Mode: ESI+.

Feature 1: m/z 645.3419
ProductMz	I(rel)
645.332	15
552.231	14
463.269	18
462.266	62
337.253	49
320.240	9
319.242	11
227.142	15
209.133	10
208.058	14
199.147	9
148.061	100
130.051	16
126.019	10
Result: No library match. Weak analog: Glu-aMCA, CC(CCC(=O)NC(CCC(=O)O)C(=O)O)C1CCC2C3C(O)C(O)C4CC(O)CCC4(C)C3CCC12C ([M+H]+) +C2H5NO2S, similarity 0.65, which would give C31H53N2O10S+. Formula candidates: C40H45N4O4+ (88% of fragment height). Low-mass fragments fit 126.019 C5H4NO3+. Retention 246 s.

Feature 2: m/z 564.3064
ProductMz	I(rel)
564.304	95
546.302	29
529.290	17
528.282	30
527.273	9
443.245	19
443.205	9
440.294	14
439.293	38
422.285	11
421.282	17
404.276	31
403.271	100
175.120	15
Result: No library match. Formula candidates: C30H47NO7P+ (93% of fragment height). Retention 248 s.

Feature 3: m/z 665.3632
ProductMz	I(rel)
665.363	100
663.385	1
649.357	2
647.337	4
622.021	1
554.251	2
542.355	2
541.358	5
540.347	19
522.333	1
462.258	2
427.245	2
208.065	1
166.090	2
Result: Best ion formula, uncertain: C34H53N2O11+. Another ion of the same compound would help confirm this. Retention 261 s.

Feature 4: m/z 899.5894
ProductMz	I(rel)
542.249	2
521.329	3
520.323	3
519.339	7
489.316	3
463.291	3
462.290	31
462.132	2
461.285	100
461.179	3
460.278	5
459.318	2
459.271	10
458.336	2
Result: Ion C50H84NaO12+, likely [2M+Na]+ of C25H42O6; structure open. Likely class: Steroids and steroid derivatives. Another ion of the same compound would help confirm this. Retention 303 s.

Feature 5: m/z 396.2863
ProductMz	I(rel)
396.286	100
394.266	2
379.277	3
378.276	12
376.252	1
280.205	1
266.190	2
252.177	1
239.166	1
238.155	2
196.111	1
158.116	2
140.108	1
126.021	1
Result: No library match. Formula candidates: C19H43NO5P+ (66% of fragment height); C21H38N3O4+ (77% of fragment height). If right, neutral C19H42NO5P, [M+H]+. Under C19H43NO5P+: peaks explained: 378.276 C19H41NO4P+, 280.205 C13H31NO3P+, 266.190 C12H29NO3P+, 238.155 C10H25NO3P+, 158.116 C8H16NO2+, 140.108 C8H14NO+. Mass differences fit H2O to 378.276. Retention 315 s.

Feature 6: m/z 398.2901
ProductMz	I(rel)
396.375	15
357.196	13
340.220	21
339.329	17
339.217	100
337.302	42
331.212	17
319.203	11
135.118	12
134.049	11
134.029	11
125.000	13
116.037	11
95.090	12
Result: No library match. No formula scored well. Mass differences fit C3H9N to 339.217. Low-mass fragments fit 135.118 C10H15+. Retention 399 s.

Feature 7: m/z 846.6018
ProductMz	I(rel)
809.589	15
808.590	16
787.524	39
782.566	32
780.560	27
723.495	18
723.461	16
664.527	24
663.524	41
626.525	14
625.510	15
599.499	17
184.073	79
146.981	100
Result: Best ion formula, uncertain: C47H86NNaO8P+. Retention 509 s.
Fragment ions: 146.981 C2H5NaO4P+ | 787.524 C44H77NaO8P+ (C3H9N lost) | 808.590 C46H83NO8P+ (CH3Na lost)

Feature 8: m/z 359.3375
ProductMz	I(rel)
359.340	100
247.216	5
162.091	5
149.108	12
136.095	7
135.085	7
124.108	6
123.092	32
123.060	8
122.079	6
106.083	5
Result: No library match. No formula scored well. Low-mass fragments fit 136.095 C5H14NO3+, 123.092 C7H11N2+. Retention 540 s.

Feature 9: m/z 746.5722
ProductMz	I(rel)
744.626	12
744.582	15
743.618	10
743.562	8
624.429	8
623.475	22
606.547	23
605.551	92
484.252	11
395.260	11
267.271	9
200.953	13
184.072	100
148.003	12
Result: Best ion formula, uncertain: C41H81NO8P+. Retention 542 s.
Fragment ions: 184.072 C5H15NO4P+ | 395.260 C26H35O3+ | 605.551 C39H73O4+ | 606.547 C38H72NO4+

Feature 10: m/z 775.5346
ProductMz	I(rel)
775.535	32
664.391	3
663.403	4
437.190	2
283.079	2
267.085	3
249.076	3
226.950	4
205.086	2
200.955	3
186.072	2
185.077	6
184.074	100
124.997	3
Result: A weak lead: SM 39:8;O3, C44H75N2O7P, [M+H]+. Retention 567 s.
Fragment ions: 184.074 C5H15NO4P+ | 775.535 C44H76N2O7P+ (precursor)

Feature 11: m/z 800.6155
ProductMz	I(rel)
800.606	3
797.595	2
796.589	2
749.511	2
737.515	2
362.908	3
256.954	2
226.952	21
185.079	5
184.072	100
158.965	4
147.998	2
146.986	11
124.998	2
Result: Ion C45H87NO8P+, likely [M+H]+ of C45H86NO8P; structure open. Likely class: Glycerophospholipids. Retention 717 s.
Fragment ions: 146.986 C4H4O4P+ | 184.072 C5H15NO4P+

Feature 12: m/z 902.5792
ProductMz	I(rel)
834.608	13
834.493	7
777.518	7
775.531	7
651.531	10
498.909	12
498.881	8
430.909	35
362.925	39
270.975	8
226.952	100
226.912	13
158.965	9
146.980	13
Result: Best ion formula, uncertain: C49H86NNaO10P+. Another ion of the same compound would help confirm this. Much of the strong signal is not assigned to this ion. Retention 721 s.

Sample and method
Source given for the study: animalia
Acquired on: maXis
Preparation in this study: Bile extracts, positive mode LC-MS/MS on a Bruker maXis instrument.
Method: positive mode LC-MS/MS, maXis
Material: bile
Project: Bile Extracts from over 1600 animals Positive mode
